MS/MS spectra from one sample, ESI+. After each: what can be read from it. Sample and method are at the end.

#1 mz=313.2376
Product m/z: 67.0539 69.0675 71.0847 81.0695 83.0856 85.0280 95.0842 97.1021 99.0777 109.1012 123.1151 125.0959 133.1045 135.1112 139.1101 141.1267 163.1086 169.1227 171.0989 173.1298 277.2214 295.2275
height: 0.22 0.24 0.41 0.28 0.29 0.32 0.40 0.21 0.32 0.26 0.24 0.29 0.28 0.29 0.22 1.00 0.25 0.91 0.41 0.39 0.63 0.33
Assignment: Tentatively the lipid FA 18:2;O2 (C18H32O4, [M+H]+). Eluted at 827 s.

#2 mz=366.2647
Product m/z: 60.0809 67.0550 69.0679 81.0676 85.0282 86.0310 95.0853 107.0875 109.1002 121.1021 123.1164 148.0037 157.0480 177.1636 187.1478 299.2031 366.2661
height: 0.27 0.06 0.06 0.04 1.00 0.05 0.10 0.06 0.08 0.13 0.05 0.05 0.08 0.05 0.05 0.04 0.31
assignment: [C3H10N+] [C5H7+] - - [C4H5O2+] - [C7H11+] - [C8H13+] - [C9H15+] - - [C13H21+] [C14H19+] - [precursor]
Assignment: Tentatively the lipid CAR 14:3 (C21H35NO4, [M+H]+). Confidence 0.66. Eluted at 830 s.

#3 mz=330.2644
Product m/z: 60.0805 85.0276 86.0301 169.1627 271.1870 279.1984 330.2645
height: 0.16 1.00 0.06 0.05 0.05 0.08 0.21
assignment: [C3H10N+] [C4H5O2+] - - - - [precursor]
Assignment: Likely the lipid CAR 11:0 (C18H35NO4, [M+H]+). This scan alone may not settle the call. Confidence 0.79. Eluted at 832 s.

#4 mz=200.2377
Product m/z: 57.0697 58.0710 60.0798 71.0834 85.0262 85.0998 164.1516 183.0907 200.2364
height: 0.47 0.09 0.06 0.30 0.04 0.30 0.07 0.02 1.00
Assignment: Composition C13H30N+; not identified further. This scan alone may not settle the call. Eluted at 841 s.

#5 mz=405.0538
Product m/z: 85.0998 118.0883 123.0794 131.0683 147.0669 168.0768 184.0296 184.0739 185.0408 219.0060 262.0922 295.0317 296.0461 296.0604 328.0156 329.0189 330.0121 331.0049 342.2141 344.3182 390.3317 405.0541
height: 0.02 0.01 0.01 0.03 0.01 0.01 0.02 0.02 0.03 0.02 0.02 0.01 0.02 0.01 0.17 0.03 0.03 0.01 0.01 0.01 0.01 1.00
assignment: - - - - - - - - [C12H9S+] - - - - - [C18H13ClS2+•] - - - - - - [precursor]
Assignment: Likely formula C24H18ClS2 ([M]+, ion C24H18ClS2+). This scan alone may not settle the call. Confidence 0.83. Eluted at 847 s.
Ranked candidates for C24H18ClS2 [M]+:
15% Clc1ccc(Sc2ccc([S+](c3ccccc3)c3ccccc3)cc2)cc1 (in silico)
6% (4-chlorophenyl)-phenyl-(4-phenylsulfanylphenyl)sulfanium, Clc1ccc([S+](c2ccccc2)c2ccc(Sc3ccccc3)cc2)cc1
79% other

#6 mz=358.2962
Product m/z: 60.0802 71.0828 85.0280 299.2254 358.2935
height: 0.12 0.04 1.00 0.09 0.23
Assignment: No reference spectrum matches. Candidate ion formulas, none certain: C20H40NO4+ (score 0.83, explains 50%). If C20H40NO4+: fragment formulas: 85.0280 C4H5O2+, 60.0802 C3H10N+. Eluted at 856 s.

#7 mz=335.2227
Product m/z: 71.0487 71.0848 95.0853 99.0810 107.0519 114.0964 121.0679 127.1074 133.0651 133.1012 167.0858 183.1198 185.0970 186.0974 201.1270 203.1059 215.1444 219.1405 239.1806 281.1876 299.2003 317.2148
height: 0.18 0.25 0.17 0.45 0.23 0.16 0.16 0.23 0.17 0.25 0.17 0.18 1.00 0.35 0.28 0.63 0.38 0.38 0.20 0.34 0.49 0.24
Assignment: Composition C20H31O4+; not identified further. Eluted at 860 s.

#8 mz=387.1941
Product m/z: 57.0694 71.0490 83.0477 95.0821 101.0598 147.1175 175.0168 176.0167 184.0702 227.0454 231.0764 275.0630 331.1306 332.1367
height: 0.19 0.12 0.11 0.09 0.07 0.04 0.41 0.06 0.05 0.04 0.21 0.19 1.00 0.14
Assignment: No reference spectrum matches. Candidate ion formulas, none certain: C24H28NaO3+ (score 0.10, explains 71%). Neutral losses: C4H8 to 331.1306. Small ions: 101.0598 C5H9O2+, 57.0694 C4H9+. Eluted at 861 s.

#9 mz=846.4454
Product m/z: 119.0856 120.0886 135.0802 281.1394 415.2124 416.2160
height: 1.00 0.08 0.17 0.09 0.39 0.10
assignment: [C9H11+] - [C9H11O+] [C15H21O5+] [C24H31O6+] -
Assignment: Tentatively Eplerenone, COC(=O)C1CC2=CC(=O)CCC2(C)C23OC2CC2(C)C(CCC24CCC(=O)O4)C13 (C24H30O6, [2M+NH4]+). This ion alone may not settle the call. Confidence 0.54. Eluted at 863 s.

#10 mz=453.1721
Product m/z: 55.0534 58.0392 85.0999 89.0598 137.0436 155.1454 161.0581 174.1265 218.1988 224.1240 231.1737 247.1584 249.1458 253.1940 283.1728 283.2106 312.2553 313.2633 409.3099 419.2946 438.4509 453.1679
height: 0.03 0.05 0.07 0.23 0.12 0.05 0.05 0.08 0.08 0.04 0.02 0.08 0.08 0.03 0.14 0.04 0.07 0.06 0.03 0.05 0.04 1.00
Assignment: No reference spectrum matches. No confident formula. Small ions: 89.0598 C4H9O2+, 55.0534 C4H7+. Possible markers: 89.0598 (polyethylene glycol unit). Eluted at 863 s.

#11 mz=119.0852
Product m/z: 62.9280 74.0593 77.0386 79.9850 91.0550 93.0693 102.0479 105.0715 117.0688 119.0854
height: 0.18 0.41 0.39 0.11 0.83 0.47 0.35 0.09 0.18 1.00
assignment: - - [C6H5+ (C3H6 lost)] - [C7H7+ (C2H4 lost)] [C7H9+ (C2H2 lost)] - - - [precursor]
Assignment: Best ion formula, uncertain: C9H11+. Confidence 0.62. Eluted at 864 s.
Ranked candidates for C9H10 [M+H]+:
28% Indane, c1ccc2c(c1)CCC2
72% other

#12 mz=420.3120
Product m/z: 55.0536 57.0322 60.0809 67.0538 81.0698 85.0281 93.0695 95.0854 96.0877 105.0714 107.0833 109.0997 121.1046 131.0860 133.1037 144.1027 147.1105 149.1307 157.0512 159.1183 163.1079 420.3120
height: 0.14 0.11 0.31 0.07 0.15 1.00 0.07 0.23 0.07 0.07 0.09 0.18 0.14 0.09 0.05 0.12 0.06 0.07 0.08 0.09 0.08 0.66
assignment: [C4H7+] - [C3H10N+] [C5H7+] [C6H9+] [C4H5O2+] [C7H9+] [C7H11+] - - - - - [C10H11+] - [C7H14NO2+] - - - - - [precursor]
Assignment: Tentatively the lipid CAR 18:4 (C25H41NO4, [M+H]+). Confidence 0.53. Eluted at 866 s.

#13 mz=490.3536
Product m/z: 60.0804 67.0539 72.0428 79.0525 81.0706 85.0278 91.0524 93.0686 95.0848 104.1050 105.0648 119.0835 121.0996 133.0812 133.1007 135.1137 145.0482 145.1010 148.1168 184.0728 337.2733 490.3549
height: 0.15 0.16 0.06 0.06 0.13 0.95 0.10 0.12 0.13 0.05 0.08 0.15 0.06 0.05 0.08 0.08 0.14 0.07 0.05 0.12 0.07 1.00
assignment: [C3H10N+] [C5H7+] - - [C6H9+] [C4H5O2+] - - [C7H11+] - - - - - [C10H13+] - - [C11H13+] - [C9H12O4+•] [C21H37O3+] [precursor]
Assignment: Tentatively the lipid CAR 22:5;O (C29H47NO5, [M+H]+). Confidence 0.81. Eluted at 873 s.

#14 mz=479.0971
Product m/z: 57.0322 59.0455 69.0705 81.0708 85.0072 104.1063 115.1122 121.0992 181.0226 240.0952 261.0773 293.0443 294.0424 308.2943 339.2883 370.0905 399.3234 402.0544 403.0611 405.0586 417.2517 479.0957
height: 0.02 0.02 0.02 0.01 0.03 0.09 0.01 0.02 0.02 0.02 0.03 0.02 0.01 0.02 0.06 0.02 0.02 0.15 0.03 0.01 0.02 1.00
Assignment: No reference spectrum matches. No confident formula. Small ions: 115.1122 C7H15O+, 104.1063 C5H14NO+, 81.0708 C6H9+, 69.0705 C5H9+. Possible markers: 104.1063 (choline). Eluted at 882 s.

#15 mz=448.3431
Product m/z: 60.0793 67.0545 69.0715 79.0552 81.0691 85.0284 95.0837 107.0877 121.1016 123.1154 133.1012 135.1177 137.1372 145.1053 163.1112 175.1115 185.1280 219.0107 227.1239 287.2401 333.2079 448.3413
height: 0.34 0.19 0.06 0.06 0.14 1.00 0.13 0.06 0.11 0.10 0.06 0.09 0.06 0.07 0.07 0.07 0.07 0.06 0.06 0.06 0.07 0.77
assignment: - [C5H7+] - - [C6H9+] [C4H5O2+] - - [C9H13+] - [C10H13+] - - - [C11H15O+] [C12H15O+] - - - - - [precursor]
Assignment: Composition C27H46NO4+; not identified further. Class: Fatty Acyls. This scan alone may not settle the call. Confidence 0.98. Eluted at 891 s.

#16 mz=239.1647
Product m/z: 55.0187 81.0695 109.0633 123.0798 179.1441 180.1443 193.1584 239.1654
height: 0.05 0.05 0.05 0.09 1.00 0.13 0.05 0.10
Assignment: Best ion formula, uncertain: C14H23O3+. Eluted at 893 s.

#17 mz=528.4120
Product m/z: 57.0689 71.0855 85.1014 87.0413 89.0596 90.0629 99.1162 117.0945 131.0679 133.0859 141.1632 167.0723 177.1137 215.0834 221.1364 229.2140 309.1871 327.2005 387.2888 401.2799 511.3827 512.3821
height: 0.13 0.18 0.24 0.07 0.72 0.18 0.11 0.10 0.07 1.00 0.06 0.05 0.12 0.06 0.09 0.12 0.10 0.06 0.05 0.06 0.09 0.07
assignment: [C4H9+] [C5H11+] [C6H13+] - [C4H9O2+] - [C7H15+] - - [C6H13O3+] [C10H21+] - [C11H15NO+•] - - - - [C14H31O8+] - - [C26H55O9+ (NH3 lost)] -
Assignment: [M+NH4]+ of C26H54O9; a weak lead is CCCCCCCCCCOCCOCCOCCOCCOCCOCCOCCOCCO or something close to it. Class: Organooxygen compounds. Confidence 0.67. Eluted at 899 s.
Ranked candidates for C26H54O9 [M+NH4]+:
67% CCCCCCCCCCOCCOCCOCCOCCOCCOCCOCCOCCO
33% other

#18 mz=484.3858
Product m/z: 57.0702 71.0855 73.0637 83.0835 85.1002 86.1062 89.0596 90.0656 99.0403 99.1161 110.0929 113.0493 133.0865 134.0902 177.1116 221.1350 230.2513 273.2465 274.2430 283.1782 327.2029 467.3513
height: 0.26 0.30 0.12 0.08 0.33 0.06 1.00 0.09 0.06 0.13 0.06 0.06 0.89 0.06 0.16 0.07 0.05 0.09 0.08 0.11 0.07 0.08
assignment: [C4H9+] [C5H11+] [C4H9O+] - [C6H13+] - [C4H9O2+] - - [C7H15+] - - [C6H13O3+] - [C8H17O4+] - - - - - [C14H31O8+] -
Assignment: [M+NH4]+ of C24H50O8; a weak lead is CCCCCCCCCCOCCOCCOCCOCCOCCOCCOCCO or something close to it. Class: Organooxygen compounds. Confidence 0.64. Eluted at 899 s.
Ranked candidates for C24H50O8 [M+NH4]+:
64% CCCCCCCCCCOCCOCCOCCOCCOCCOCCOCCO
36% other

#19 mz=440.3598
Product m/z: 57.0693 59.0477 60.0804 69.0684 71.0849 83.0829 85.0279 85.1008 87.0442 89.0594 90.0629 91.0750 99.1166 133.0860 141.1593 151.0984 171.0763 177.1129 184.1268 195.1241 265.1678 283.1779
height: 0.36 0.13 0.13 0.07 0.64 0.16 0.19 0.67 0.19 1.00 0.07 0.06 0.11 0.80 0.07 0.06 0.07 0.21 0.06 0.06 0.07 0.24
assignment: [C4H9+] - - - [C5H11+] - [C4H5O2+] [C6H13+] [C4H7O2+] [C4H9O2+] - [C4H11O2+] [C7H15+] [C6H13O3+] - - - [C8H17O4+] - - - -
Assignment: [M+NH4]+ of C22H46O7; a weak lead is CCCCCCCCCCOCCOCCOCCOCCOCCOCCO or something close to it. Class: Organooxygen compounds. Confidence 0.61. Eluted at 899 s.
Ranked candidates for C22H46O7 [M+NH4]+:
61% CCCCCCCCCCOCCOCCOCCOCCOCCOCCO
6% CC(C)CCCCCCCOCCOCCOCCOCCOCCOCCO
33% other

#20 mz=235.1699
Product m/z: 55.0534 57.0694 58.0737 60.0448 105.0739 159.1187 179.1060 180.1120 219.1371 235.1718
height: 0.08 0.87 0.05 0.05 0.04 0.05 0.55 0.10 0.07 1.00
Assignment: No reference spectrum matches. Candidate ion formulas, none certain: C15H23O2+ (score 0.83, explains 57%). If C15H23O2+: assigned ions: 219.1371 C14H19O2+, 179.1060 C11H15O2+, 57.0694 C4H9+, 55.0534 C4H7+. Neutral losses: C4H8 to 179.1060. Eluted at 899 s.

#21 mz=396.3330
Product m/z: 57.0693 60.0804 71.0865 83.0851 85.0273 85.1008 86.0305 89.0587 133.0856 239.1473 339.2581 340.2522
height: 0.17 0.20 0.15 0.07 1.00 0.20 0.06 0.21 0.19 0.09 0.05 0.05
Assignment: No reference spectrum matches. No confident formula. Small ions: 89.0587 C4H9O2+, 85.1008 C6H13+, 83.0851 C6H11+, 60.0804 C3H10N+, 57.0693 C4H9+. Possible markers: 89.0587 (polyethylene glycol unit). Eluted at 901 s.

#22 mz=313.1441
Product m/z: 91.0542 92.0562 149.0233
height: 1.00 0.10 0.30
assignment: [C7H7+] - [C8H5O3+]
Assignment: [M+H]+ of C19H20O4; probably Benzyl butyl phthalate, CCCCOC(=O)c1ccccc1C(=O)OCc1ccccc1 or a near isomer. Class: Benzene and substituted derivatives. Confidence 0.85. Eluted at 906 s.
Ranked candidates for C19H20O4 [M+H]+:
85% Benzyl butyl phthalate, CCCCOC(=O)c1ccccc1C(=O)OCc1ccccc1
15% other

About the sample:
Species: Homo sapiens
MS platform: 6545 Q-TOF LC/MS
This injection: material: lung cancer cell lysate; strain: A549
Study: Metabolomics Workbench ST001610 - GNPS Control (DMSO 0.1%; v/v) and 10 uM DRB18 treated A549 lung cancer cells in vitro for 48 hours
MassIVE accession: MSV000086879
